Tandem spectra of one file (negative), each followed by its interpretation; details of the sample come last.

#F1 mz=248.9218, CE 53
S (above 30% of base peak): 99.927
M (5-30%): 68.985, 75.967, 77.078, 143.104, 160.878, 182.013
Reads as inorganic or metal-containing ion. Estimated probability 0.65. Elutes at 32.8 min.

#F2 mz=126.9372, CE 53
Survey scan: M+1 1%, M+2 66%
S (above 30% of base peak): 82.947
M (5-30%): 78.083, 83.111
Reads as inorganic or metal-containing ion. A better scan would help confirm this. Estimated probability 0.78. Elutes at 32.9 min.

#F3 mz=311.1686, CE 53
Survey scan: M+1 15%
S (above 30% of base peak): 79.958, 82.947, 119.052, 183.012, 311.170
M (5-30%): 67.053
Composition C17H27O3S-; not identified further. Elutes at 32.9 min.

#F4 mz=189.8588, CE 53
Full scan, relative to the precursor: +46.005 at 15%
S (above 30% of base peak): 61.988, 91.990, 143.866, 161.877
Reads as inorganic or metal-containing ion. A better scan would help confirm this. Estimated probability 0.78. Elutes at 32.9 min.

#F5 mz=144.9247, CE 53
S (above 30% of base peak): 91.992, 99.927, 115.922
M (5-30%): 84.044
Reads as inorganic or metal-containing ion. A better scan would help confirm this. Estimated probability 0.78. The spectrum may be mixed. Elutes at 32.9 min.

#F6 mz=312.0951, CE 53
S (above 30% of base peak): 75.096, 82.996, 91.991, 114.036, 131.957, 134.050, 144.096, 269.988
Tentative composition C11H14N5O6-. A better scan would help confirm this. Much of the strong signal is not assigned to this ion. Elutes at 32.9 min.

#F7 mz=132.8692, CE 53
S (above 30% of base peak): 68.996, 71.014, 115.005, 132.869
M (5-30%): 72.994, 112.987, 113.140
Unassigned. The spectrum may be mixed. Elutes at 32.9 min.

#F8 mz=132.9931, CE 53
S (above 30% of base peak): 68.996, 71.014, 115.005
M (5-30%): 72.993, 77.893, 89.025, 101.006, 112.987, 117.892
Low-mass fragments fit 71.014 C3H3O2-. The spectrum may be mixed. Elutes at 33.0 min.

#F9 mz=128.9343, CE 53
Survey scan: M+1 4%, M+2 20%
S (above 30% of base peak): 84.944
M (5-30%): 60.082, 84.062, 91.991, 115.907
Precursor loses CO2 to 84.944. Elutes at 33.0 min.

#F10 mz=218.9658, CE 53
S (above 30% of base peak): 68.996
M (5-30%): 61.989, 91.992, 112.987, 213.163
Tentative composition C3H2ClF6O2-. A better scan would help confirm this. Estimated probability 0.83. Elutes at 33.0 min.

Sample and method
Species: Mus musculus
Acquired on: Thermo Q Exactive Orbitrap
Treatment: intracerebroventricular leptin
Time: 4 h after injection
Material: duodenum intestinal content
Dose: 3 µg per mouse
Run details: chromatography: HILIC; Merck SeQuant ZIC-HILIC (150 x 2.1 mm, 5 µm); treatment group: Leptin
Title: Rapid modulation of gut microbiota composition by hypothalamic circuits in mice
